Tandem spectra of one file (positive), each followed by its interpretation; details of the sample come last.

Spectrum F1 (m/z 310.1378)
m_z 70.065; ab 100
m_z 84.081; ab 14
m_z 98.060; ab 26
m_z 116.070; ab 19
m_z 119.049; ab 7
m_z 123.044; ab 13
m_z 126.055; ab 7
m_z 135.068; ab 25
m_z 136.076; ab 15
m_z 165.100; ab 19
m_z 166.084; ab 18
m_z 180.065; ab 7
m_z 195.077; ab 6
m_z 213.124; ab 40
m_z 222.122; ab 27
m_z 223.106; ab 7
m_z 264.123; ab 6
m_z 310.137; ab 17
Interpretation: Ion C12H21N3NaO5+, likely [M+Na]+ of C12H21N3O5; structure open. This scan alone may not settle the call. Estimated probability 0.84. It comes off at 1.5 min.
Candidates for C12H21N3O5 [M+Na]+, with the chance of each: CC(=O)NCCCCC(NC(=O)CNC(C)=O)C(=O)O (in silico) 15%; not listed 85%
Peaks: m/z 70.065 C4H8N+; m/z 84.081 C5H10N+; m/z 98.060 C5H8NO+; m/z 116.070 C5H10NO2+ (loss of C7H11N2NaO3); m/z 119.049 C8H7O+ (loss of C4H14N3NaO4); m/z 123.044 C7H7O2+ (loss of C5H14N3NaO3); m/z 126.055 C6H8NO2+ (loss of C6H13N2NaO3); m/z 135.068 C8H9NO+•; m/z 136.076 C8H10NO+ (loss of C4H11N2NaO4); m/z 165.100 C7H14N2NaO+ (loss of C5H7NO4); m/z 166.084 C7H13NNaO2+ (loss of C5H8N2O3); m/z 180.065 C9H10NO3+ (loss of C3H11N2NaO2); m/z 195.077 C9H11N2O3+ (loss of C3H10NNaO2); m/z 213.124 C10H17N2O3+ (loss of C2H4NNaO2); m/z 222.122 C9H17N3NaO2+ (loss of C3H4O3); m/z 223.106 C9H16N2NaO3+ (loss of C3H5NO2); m/z 310.137 precursor

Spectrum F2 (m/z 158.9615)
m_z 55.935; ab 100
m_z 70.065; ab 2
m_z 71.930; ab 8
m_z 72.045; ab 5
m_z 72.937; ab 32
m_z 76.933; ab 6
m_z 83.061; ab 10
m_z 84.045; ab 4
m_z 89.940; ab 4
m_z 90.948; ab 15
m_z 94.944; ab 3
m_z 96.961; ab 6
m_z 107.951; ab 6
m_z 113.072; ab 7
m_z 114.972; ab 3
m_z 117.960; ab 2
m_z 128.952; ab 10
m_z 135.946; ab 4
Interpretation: Likely inorganic or metal-containing ion. Estimated probability 0.80. It comes off at 1.9 min.

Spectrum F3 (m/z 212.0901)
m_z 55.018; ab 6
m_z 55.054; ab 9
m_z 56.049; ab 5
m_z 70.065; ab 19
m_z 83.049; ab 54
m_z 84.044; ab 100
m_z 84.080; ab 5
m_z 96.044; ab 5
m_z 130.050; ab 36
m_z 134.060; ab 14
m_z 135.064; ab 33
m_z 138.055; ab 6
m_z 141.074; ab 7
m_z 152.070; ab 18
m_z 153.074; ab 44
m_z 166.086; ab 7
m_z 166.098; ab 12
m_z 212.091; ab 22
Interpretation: Ion C8H15NNaO4+, likely [M+Na]+ of C8H15NO4; structure open. This ion alone may not settle the call. Estimated probability 0.84. It comes off at 1.3 min.
Peaks: m/z 55.018 C3H3O+ (loss of C5H12NNaO3); m/z 55.054 C4H7+ (loss of C4H8NNaO4); m/z 56.049 C3H6N+ (loss of C5H9NaO4); m/z 70.065 C4H8N+ (loss of C4H7NaO4); m/z 83.049 C5H7O+ (loss of C3H8NNaO3); m/z 84.044 C4H6NO+ (loss of C4H9NaO3); m/z 84.080 C5H10N+ (loss of C3H5NaO4); m/z 96.044 C5H6NO+ (loss of C3H9NaO3); m/z 130.050 C5H8NO3+ (loss of C3H7NaO); m/z 134.060 C8H8NO+ (loss of H7NaO3); m/z 138.055 C7H8NO2+ (loss of CH7NaO2); m/z 152.070 C8H10NO2+ (loss of H5NaO2); m/z 212.091 precursor

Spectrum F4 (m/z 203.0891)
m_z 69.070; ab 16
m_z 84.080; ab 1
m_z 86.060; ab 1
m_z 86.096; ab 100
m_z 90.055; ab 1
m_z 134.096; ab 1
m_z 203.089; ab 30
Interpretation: By mass alone: 69.070 C5H9+. It comes off at 1.3 min.

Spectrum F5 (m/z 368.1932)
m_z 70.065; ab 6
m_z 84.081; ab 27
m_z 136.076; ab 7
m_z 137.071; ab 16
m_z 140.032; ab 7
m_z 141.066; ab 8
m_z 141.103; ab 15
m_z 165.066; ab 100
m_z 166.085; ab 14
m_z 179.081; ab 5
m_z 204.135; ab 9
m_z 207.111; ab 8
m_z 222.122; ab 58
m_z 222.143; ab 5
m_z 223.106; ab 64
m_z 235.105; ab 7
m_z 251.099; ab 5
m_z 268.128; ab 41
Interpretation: Best ion formula, uncertain: C16H26N5O5+. This ion alone may not settle the call. Estimated probability 0.50. It comes off at 1.6 min.
Peaks: m/z 70.065 C4H8N+; m/z 84.081 C5H10N+; m/z 136.076 C8H10NO+; m/z 137.071 C7H9N2O+; m/z 141.066 C6H9N2O2+; m/z 141.103 C7H13N2O+; m/z 165.066 C8H9N2O2+; m/z 166.085 C7H10N4O+•; m/z 179.081 C9H11N2O2+ (loss of C7H15N3O3); m/z 204.135 C8H18N3O3+ (loss of C8H8N2O2); m/z 223.106 C9H13N5O2+•

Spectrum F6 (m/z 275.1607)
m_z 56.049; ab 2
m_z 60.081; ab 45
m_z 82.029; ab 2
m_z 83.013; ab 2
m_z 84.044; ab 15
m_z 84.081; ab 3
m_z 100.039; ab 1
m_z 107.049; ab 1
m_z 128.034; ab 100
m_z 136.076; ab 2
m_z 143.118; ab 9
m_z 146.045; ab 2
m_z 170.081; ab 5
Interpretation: Best ion formula, uncertain: C12H23N2O5+. Estimated probability 0.81. It comes off at 1.6 min.
Peaks: m/z 60.081 C3H10N+; m/z 84.044 C4H6NO+ (loss of C8H17NO4); m/z 128.034 C5H6NO3+ (loss of C7H17NO2); m/z 143.118 C7H15N2O+ (loss of C5H8O4); m/z 170.081 C8H12NO3+ (loss of C4H11NO2)

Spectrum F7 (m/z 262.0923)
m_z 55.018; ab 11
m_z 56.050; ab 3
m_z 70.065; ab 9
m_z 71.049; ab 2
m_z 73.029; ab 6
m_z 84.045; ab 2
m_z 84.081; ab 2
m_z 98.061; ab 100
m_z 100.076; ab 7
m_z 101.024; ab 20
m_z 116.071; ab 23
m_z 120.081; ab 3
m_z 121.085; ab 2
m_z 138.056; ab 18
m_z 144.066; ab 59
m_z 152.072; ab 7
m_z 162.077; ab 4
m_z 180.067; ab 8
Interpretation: [M+H]+ of C10H15NO7, probably 2-(3-carboxypropanoylamino)hexanedioic acid, O=C(O)CCCC(NC(=O)CCC(=O)O)C(=O)O. Class: Carboxylic acids and derivatives. Estimated probability 0.74. It comes off at 1.5 min.
Candidates for C10H15NO7 [M+H]+, with the chance of each: 2-(3-carboxypropanoylamino)hexanedioic acid, O=C(O)CCCC(NC(=O)CCC(=O)O)C(=O)O 74%; not listed 26%
Peaks: m/z 55.018 C3H3O+; m/z 70.065 C4H8N+ (loss of C6H8O7); m/z 73.029 C3H5O2+ (loss of C7H11NO5); m/z 98.061 C5H8NO+ (loss of C5H8O6); m/z 100.076 C5H10NO+ (loss of C5H6O6); m/z 101.024 C4H5O3+ (*C(=O)CCC(=O)O); m/z 116.071 C5H10NO2+ (loss of C5H6O5)

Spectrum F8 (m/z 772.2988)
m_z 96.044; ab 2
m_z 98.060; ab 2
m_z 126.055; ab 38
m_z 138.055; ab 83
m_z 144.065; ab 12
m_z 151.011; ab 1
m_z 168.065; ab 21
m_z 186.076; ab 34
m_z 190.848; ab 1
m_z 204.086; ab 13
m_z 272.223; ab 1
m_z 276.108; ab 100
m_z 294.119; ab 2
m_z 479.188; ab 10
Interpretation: Ion C30H50N3O20+, likely [M+H]+ of C30H49N3O20; structure open. Estimated probability 0.85. It comes off at 1.6 min.
Candidates for C30H49N3O20 [M+H]+, with the chance of each: CC(=O)NC1C(OC2C(CO)OC(O)C(NC(C)=O)C2OC(C)C(=O)O)OC(CO)C(OC2OC(CO)C(O)C(OC(C)C(=O)O)C2NC(C)=O)C1O 47%; CC(=O)NC1C(OC2C(CO)OC(OC3C(CO)OC(O)C(NC(C)=O)C3OC(C)C(=O)O)C(NC(C)=O)C2OC(C)C(=O)O)OC(CO)C(O)C1O (in silico) 4%; not listed 49%
Peaks: m/z 126.055 C6H8NO2+; m/z 138.055 C7H8NO2+; m/z 144.065 C6H10NO3+; m/z 168.065 C8H10NO3+; m/z 186.076 C8H12NO4+; m/z 204.086 C8H14NO5+; m/z 276.108 C11H18NO7+; m/z 479.188 C19H31N2O12+

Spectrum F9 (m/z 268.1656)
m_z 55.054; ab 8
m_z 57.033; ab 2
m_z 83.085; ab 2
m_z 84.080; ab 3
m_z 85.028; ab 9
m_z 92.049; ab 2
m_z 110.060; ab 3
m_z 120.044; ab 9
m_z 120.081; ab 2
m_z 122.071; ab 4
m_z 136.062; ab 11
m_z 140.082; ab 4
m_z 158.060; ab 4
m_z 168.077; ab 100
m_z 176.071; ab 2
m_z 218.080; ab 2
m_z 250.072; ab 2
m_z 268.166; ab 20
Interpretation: Best ion formula, uncertain: C13H22N3O3+. Estimated probability 0.64. It comes off at 2.0 min.
Peaks: m/z 55.054 C4H7+; m/z 85.028 C4H5O2+ (loss of C9H17N3O); m/z 120.044 C7H6NO+ (loss of C6H16N2O2); m/z 122.071 C6H8N3+ (loss of C7H14O3); m/z 168.077 C7H10N3O2+ (loss of C6H12O); m/z 268.166 precursor

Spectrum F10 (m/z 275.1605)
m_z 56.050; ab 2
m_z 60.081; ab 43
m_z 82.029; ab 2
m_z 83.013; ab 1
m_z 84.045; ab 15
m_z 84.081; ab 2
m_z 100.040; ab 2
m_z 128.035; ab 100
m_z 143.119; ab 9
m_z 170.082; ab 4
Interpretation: Best ion formula, uncertain: C12H23N2O5+. Estimated probability 0.81. It comes off at 1.5 min.
Peaks: m/z 60.081 C3H10N+; m/z 84.045 C4H6NO+ (loss of C8H17NO4); m/z 128.035 C5H6NO3+ (loss of C7H17NO2)

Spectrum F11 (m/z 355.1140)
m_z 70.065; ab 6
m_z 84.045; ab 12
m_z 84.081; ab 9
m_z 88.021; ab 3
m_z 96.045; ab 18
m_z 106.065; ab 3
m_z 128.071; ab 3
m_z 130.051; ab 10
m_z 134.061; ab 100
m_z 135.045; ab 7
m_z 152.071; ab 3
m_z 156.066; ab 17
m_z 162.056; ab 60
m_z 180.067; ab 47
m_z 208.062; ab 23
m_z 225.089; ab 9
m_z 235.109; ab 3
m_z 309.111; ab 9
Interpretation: Best ion formula, uncertain: C15H19N2O8+. This ion alone may not settle the call. Estimated probability 0.65. It comes off at 1.8 min.
Peaks: m/z 70.065 C4H8N+; m/z 84.045 C4H6NO+; m/z 84.081 C5H10N+; m/z 96.045 C5H6NO+; m/z 130.051 C5H8NO3+; m/z 134.061 C8H8NO+; m/z 208.062 C13H8N2O+•

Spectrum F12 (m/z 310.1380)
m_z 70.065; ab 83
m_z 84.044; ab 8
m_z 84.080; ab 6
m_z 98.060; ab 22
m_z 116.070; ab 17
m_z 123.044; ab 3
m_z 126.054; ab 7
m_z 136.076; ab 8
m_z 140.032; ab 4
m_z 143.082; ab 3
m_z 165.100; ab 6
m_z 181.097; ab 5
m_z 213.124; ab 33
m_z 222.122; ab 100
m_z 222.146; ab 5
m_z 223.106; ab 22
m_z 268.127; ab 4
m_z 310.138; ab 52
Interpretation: Ion C12H21N3NaO5+, likely [M+Na]+ of C12H21N3O5; structure open. This scan alone may not settle the call. Estimated probability 0.83. It comes off at 1.4 min.
Candidates for C12H21N3O5 [M+Na]+, with the chance of each: CC(=O)NCCCCC(NC(=O)CNC(C)=O)C(=O)O (in silico) 15%; not listed 85%
Peaks: m/z 70.065 C4H8N+; m/z 84.044 C4H6NO+; m/z 84.080 C5H10N+; m/z 98.060 C5H8NO+; m/z 116.070 C5H10NO2+ (loss of C7H11N2NaO3); m/z 126.054 C6H8NO2+ (loss of C6H13N2NaO3); m/z 136.076 C8H10NO+ (loss of C4H11N2NaO4); m/z 165.100 C7H14N2NaO+ (loss of C5H7NO4); m/z 181.097 C9H13N2O2+ (loss of C3H8NNaO3); m/z 213.124 C10H17N2O3+ (loss of C2H4NNaO2); m/z 222.122 C9H17N3NaO2+ (loss of C3H4O3); m/z 222.146 C11H21NNaO2+ (loss of CN2O3); m/z 223.106 C9H16N2NaO3+ (loss of C3H5NO2); m/z 310.138 precursor

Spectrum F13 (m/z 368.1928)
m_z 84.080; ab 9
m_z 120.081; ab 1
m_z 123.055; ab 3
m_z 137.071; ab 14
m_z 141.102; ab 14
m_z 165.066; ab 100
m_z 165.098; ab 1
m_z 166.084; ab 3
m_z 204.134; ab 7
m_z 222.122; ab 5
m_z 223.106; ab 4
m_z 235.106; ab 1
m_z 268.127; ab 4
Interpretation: Best ion formula, uncertain: C16H26N5O5+. This ion alone may not settle the call. Estimated probability 0.52. It comes off at 1.6 min.
Peaks: m/z 84.080 C5H10N+; m/z 137.071 C7H9N2O+; m/z 141.102 C7H13N2O+; m/z 165.066 C8H9N2O2+; m/z 204.134 C8H18N3O3+ (loss of C8H8N2O2)

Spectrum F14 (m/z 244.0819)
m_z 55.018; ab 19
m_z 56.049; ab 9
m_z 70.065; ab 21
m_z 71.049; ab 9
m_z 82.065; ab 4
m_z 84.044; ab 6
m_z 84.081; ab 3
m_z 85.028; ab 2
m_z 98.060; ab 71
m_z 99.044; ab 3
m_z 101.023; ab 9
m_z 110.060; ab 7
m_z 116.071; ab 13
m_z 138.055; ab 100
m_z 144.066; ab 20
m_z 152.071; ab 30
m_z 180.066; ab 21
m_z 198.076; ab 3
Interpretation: [M+H-H2O]+ of C10H15NO7; best candidate, uncertain: 2-(3-carboxypropanoylamino)hexanedioic acid, O=C(O)CCCC(NC(=O)CCC(=O)O)C(=O)O. Class: Carboxylic acids and derivatives. Estimated probability 0.60. It comes off at 1.5 min.
Candidates, with the chance of each: 2-(3-carboxypropanoylamino)hexanedioic acid, O=C(O)CCCC(NC(=O)CCC(=O)O)C(=O)O as [M+H-H2O]+ 60%; 2-(2,5-dioxopyrrolidin-1-yl)hexanedioic acid, O=C(O)CCCC(C(=O)O)N1C(=O)CCC1=O as [M+H]+ 4%; not listed 36%
Peaks: m/z 55.018 C3H3O+ (loss of C7H11NO5); m/z 56.049 C3H6N+ (loss of C7H8O6); m/z 70.065 C4H8N+ (loss of C6H6O6); m/z 71.049 C4H7O+ (loss of C6H7NO5); m/z 84.044 C4H6NO+ (loss of C6H8O5); m/z 98.060 C5H8NO+ (loss of C5H6O5); m/z 101.023 C4H5O3+ (loss of C6H9NO3); m/z 110.060 C6H8NO+ (loss of C4H6O5); m/z 116.071 C5H10NO2+ (loss of C5H4O4); m/z 138.055 C7H8NO2+ (loss of C3H6O4); m/z 144.066 C6H10NO3+ (loss of C4H4O3); m/z 152.071 C8H10NO2+ (loss of C2H4O4); m/z 180.066 C9H10NO3+ (loss of CH2O2 + H2O)

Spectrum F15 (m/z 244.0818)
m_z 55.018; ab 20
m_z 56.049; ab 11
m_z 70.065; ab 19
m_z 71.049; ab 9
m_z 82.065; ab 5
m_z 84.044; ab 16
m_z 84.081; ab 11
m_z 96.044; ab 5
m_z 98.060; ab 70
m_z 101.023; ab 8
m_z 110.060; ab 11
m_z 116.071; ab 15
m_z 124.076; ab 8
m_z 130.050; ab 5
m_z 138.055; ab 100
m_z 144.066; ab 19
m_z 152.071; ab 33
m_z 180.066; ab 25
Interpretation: [M+H-H2O]+ of C10H15NO7; best candidate, uncertain: 2-(3-carboxypropanoylamino)hexanedioic acid, O=C(O)CCCC(NC(=O)CCC(=O)O)C(=O)O. Class: Carboxylic acids and derivatives. Estimated probability 0.60. It comes off at 1.3 min.
Candidates, with the chance of each: 2-(3-carboxypropanoylamino)hexanedioic acid, O=C(O)CCCC(NC(=O)CCC(=O)O)C(=O)O as [M+H-H2O]+ 60%; 2-(2,5-dioxopyrrolidin-1-yl)hexanedioic acid, O=C(O)CCCC(C(=O)O)N1C(=O)CCC1=O as [M+H]+ 4%; not listed 36%
Peaks: m/z 55.018 C3H3O+ (loss of C7H11NO5); m/z 56.049 C3H6N+ (loss of C7H8O6); m/z 70.065 C4H8N+ (loss of C6H6O6); m/z 71.049 C4H7O+ (loss of C6H7NO5); m/z 82.065 C5H8N+ (loss of C5H6O6); m/z 84.044 C4H6NO+ (loss of C6H8O5); m/z 84.081 C5H10N+ (loss of C5H4O6); m/z 96.044 C5H6NO+ (loss of C5H8O5); m/z 98.060 C5H8NO+ (loss of C5H6O5); m/z 101.023 C4H5O3+ (loss of C6H9NO3); m/z 110.060 C6H8NO+ (loss of C4H6O5); m/z 116.071 C5H10NO2+ (loss of C5H4O4); m/z 124.076 C7H10NO+ (loss of C3H4O5); m/z 130.050 C5H8NO3+ (loss of C5H6O3); m/z 138.055 C7H8NO2+ (loss of C3H6O4); m/z 144.066 C6H10NO3+ (loss of C4H4O3); m/z 152.071 C8H10NO2+ (loss of C2H4O4); m/z 180.066 C9H10NO3+ (loss of CH2O2 + H2O)

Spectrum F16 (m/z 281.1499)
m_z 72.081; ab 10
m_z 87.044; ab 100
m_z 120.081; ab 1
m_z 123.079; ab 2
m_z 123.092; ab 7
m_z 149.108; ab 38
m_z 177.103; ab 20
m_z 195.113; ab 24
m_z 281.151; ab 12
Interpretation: [M+H]+ of C14H20N2O4; a weak lead is Val-Tyr, CC(C)C(N)C(=O)NC(Cc1ccc(O)cc1)C(=O)O or something close to it. Class: Carboxylic acids and derivatives. This scan alone may not settle the call. Estimated probability 0.51. It comes off at 1.8 min.
Candidates for C14H20N2O4 [M+H]+, with the chance of each: Val-Tyr, CC(C)C(N)C(=O)NC(Cc1ccc(O)cc1)C(=O)O 51%; CCCC(N)C(=O)NC(Cc1ccc(O)cc1)C(=O)O 3%; not listed 46%
Peaks: m/z 72.081 C4H10N+; m/z 87.044 C4H7O2+ (loss of C10H14N2O2); m/z 123.092 C7H11N2+ (loss of C7H10O4); m/z 149.108 C9H13N2+ (loss of C5H8O4); m/z 177.103 C10H13N2O+ (loss of C4H8O3); m/z 195.113 C10H15N2O2+ (loss of C4H6O2); m/z 281.151 precursor

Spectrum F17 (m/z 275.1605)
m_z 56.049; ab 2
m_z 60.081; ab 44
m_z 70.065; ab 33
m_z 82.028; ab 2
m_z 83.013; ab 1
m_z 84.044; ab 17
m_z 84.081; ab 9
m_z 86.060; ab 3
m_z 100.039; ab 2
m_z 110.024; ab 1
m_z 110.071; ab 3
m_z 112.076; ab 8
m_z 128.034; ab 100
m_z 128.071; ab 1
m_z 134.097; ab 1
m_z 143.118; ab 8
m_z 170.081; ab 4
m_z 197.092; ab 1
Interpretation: Best ion formula, uncertain: C12H23N2O5+. Estimated probability 0.81. It comes off at 1.4 min.
Peaks: m/z 60.081 C3H10N+; m/z 70.065 C4H8N+; m/z 84.044 C4H6NO+ (loss of C8H17NO4); m/z 84.081 C5H10N+ (loss of C7H13NO5); m/z 112.076 C6H10NO+ (loss of C6H13NO4); m/z 128.034 C5H6NO3+ (loss of C7H17NO2); m/z 143.118 C7H15N2O+ (loss of C5H8O4)

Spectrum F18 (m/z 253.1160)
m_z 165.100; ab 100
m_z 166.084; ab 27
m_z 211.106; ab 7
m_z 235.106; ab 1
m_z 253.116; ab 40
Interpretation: [M+Na]+ of C10H18N2O4, probably N,N'-Diacetyl-lysine, CC(=O)NCCCCC(NC(C)=O)C(=O)O. Class: Carboxylic acids and derivatives. Estimated probability 0.80. It comes off at 1.6 min.
Candidates for C10H18N2O4 [M+Na]+, with the chance of each: N,N'-Diacetyl-lysine, CC(=O)NCCCCC(NC(C)=O)C(=O)O 80%; not listed 20%
Peaks: m/z 165.100 C7H14N2NaO+ (loss of C3H4O3); m/z 166.084 C7H13NNaO2+ (loss of C3H5NO2); m/z 211.106 C8H16N2NaO3+ (loss of C2H2O); m/z 253.116 precursor

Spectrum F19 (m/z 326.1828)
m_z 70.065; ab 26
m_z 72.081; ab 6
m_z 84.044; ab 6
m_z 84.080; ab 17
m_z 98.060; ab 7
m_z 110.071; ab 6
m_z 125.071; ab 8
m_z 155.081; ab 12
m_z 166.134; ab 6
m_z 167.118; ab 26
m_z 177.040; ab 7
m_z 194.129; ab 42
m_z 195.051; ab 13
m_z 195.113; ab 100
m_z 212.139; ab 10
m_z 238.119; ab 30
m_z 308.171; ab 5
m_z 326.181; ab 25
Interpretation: Ion C14H24N5O4+, likely [M+H]+ of C14H23N5O4; structure open. Class: Carboxylic acids and derivatives. Estimated probability 0.85. It comes off at 1.7 min.
Peaks: m/z 70.065 C4H8N+; m/z 72.081 C4H10N+; m/z 84.044 C4H6NO+; m/z 84.080 C5H10N+; m/z 98.060 C5H8NO+; m/z 110.071 C5H8N3+; m/z 125.071 C6H9N2O+; m/z 155.081 C7H11N2O2+ (loss of C7H13N3O2); m/z 166.134 C9H16N3+ (loss of C5H8N2O4); m/z 167.118 C9H15N2O+ (loss of C5H9N3O3); m/z 177.040 C7H5N4O2+ (loss of C7H19NO2); m/z 194.129 C10H16N3O+ (loss of C4H8N2O3); m/z 195.051 C7H7N4O3+ (loss of C7H17NO); m/z 195.113 C10H15N2O2+ (loss of C4H9N3O2); m/z 212.139 C10H18N3O2+ (loss of C4H6N2O2); m/z 238.119 C11H16N3O3+ (loss of C3H8N2O); m/z 308.171 C14H22N5O3+ (loss of H2O); m/z 326.181 precursor

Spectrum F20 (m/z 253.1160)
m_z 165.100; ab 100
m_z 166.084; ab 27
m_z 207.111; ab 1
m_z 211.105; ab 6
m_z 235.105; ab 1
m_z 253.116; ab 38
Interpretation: [M+Na]+ of C10H18N2O4, probably N,N'-Diacetyl-lysine, CC(=O)NCCCCC(NC(C)=O)C(=O)O. Class: Carboxylic acids and derivatives. Estimated probability 0.80. It comes off at 1.7 min.
Candidates for C10H18N2O4 [M+Na]+, with the chance of each: N,N'-Diacetyl-lysine, CC(=O)NCCCCC(NC(C)=O)C(=O)O 80%; not listed 20%
Peaks: m/z 165.100 C7H14N2NaO+ (loss of C3H4O3); m/z 166.084 C7H13NNaO2+ (loss of C3H5NO2); m/z 211.105 C8H16N2NaO3+ (loss of C2H2O); m/z 253.116 precursor

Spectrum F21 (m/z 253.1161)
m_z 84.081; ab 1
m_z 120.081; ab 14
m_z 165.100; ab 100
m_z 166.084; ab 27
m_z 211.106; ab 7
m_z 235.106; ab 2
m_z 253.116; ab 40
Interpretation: [M+Na]+ of C10H18N2O4, probably N,N'-Diacetyl-lysine, CC(=O)NCCCCC(NC(C)=O)C(=O)O. Class: Carboxylic acids and derivatives. Estimated probability 0.80. It comes off at 1.5 min.
Candidates for C10H18N2O4 [M+Na]+, with the chance of each: N,N'-Diacetyl-lysine, CC(=O)NCCCCC(NC(C)=O)C(=O)O 80%; not listed 20%
Peaks: m/z 120.081 C8H10N+ (loss of C2H8NNaO4); m/z 165.100 C7H14N2NaO+ (loss of C3H4O3); m/z 166.084 C7H13NNaO2+ (loss of C3H5NO2); m/z 211.106 C8H16N2NaO3+ (loss of C2H2O); m/z 253.116 precursor

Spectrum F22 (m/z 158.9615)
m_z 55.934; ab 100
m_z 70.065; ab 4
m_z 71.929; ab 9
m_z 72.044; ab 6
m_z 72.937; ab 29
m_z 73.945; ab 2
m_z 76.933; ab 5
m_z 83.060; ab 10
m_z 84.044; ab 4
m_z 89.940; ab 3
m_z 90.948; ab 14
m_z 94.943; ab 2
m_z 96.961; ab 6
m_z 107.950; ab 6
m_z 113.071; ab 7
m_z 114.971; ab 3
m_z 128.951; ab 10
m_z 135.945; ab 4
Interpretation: Likely inorganic or metal-containing ion. Estimated probability 0.80. It comes off at 1.5 min.

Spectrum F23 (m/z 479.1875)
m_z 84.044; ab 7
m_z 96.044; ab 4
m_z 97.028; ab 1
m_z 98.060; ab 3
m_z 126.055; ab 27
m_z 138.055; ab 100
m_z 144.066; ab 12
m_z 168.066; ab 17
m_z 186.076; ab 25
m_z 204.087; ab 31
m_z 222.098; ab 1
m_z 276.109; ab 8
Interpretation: Likely (NAG)(NAM)-None, CC(=O)NC1C(OC2C(CO)OC(O)C(NC(C)=O)C2OC(C)C(=O)O)OC(CO)C(O)C1O or a close isomer (C19H32N2O13, [M+H-H2O]+). Class: Organooxygen compounds. Estimated probability 0.82. It comes off at 1.5 min.
Candidates, with the chance of each: (NAG)(NAM)-None, CC(=O)NC1C(OC2C(CO)OC(O)C(NC(C)=O)C2OC(C)C(=O)O)OC(CO)C(O)C1O as [M+H-H2O]+ 48%; (NAG)(anNAM)-None, CC(=O)NC1C(OC2C3COC(O3)C(NC(C)=O)C2OC(C)C(=O)O)OC(CO)C(O)C1O as [M+H]+ 7%; beta-MurNAc-(1->4)-GlcpNAc, CC(=O)NC1C(O)OC(CO)C(OC2OC(CO)C(O)C(OC(C)C(=O)O)C2NC(C)=O)C1O as [M+H-H2O]+ 7%; CC(=O)NC1C(OC(=O)C(C)OC2C(O)C(CO)OC(O)C2NC(C)=O)OC(CO)C(O)C1O as [M+H-H2O]+ 3%; not listed 35%
Peaks: m/z 84.044 C4H6NO+; m/z 126.055 C6H8NO2+; m/z 138.055 C7H8NO2+; m/z 144.066 C6H10NO3+; m/z 168.066 C8H10NO3+; m/z 186.076 C8H12NO4+; m/z 204.087 C8H14NO5+; m/z 276.109 C11H18NO7+

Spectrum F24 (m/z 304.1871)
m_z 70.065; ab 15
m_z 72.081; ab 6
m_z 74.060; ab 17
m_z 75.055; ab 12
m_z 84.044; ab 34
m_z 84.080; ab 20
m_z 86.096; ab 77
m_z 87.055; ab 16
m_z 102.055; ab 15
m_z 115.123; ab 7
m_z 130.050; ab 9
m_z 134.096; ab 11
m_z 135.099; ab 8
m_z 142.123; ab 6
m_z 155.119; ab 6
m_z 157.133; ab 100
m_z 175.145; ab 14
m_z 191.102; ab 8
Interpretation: Ion C13H26N3O5+, likely [M+H]+ of C13H25N3O5; structure open. Estimated probability 0.79. It comes off at 2.0 min.
Candidates for C13H25N3O5 [M+H]+, with the chance of each: Ala-Leu-Thr, CC(C)CC(NC(=O)C(C)N)C(=O)NC(C(=O)O)C(C)O 13%; Ala-Ile-Thr, CCC(C)C(NC(=O)C(C)N)C(=O)NC(C(=O)O)C(C)O 8%; Ile-Ala-Thr, CCC(C)C(N)C(=O)NC(C)C(=O)NC(C(=O)O)C(C)O 6%; Leu-Thr-Ala, CC(C)CC(N)C(=O)NC(C(=O)NC(C)C(=O)O)C(C)O 5%; not listed 68%
Peaks: m/z 70.065 C4H8N+; m/z 72.081 C4H10N+; m/z 74.060 C3H8NO+; m/z 75.055 C2H7N2O+; m/z 84.044 C4H6NO+; m/z 84.080 C5H10N+; m/z 86.096 C5H12N+; m/z 87.055 C3H7N2O+; m/z 102.055 C4H8NO2+; m/z 115.123 C6H15N2+ (loss of C7H11NO5); m/z 130.050 C5H8NO3+ (loss of C8H18N2O2); m/z 134.096 C9H12N+ (loss of C4H14N2O5); m/z 142.123 C8H16NO+ (loss of C5H10N2O4); m/z 155.119 C8H15N2O+ (loss of C5H11NO4); m/z 157.133 C8H17N2O+ (loss of C5H9NO4); m/z 175.145 C8H19N2O2+ (loss of C5H7NO3); m/z 191.102 C7H15N2O4+ (loss of C6H11NO)

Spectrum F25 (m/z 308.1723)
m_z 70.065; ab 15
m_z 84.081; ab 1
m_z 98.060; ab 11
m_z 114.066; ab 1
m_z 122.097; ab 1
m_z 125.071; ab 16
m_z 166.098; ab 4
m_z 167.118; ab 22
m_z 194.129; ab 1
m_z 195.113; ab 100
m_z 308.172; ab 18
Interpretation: Ion C14H22N5O3+, likely [M+H]+ of C14H21N5O3; structure open. Estimated probability 0.77. It comes off at 1.8 min.
Peaks: m/z 70.065 C4H8N+; m/z 98.060 C5H8NO+; m/z 125.071 C6H9N2O+ (loss of C8H13N3O2); m/z 166.098 C8H12N3O+ (loss of C6H10N2O2); m/z 167.118 C9H15N2O+ (loss of C5H7N3O2); m/z 195.113 C10H15N2O2+ (loss of C4H7N3O); m/z 308.172 precursor

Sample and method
Species: Amycolatopsis japonicum
MS platform: Orbitrap ID-X
Study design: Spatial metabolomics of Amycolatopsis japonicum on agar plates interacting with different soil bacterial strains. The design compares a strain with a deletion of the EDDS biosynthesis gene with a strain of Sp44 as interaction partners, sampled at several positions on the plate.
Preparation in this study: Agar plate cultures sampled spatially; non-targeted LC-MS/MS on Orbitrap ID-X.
Genotype: EDDS gene deletion mutant
Setting: agar plate
Dataset: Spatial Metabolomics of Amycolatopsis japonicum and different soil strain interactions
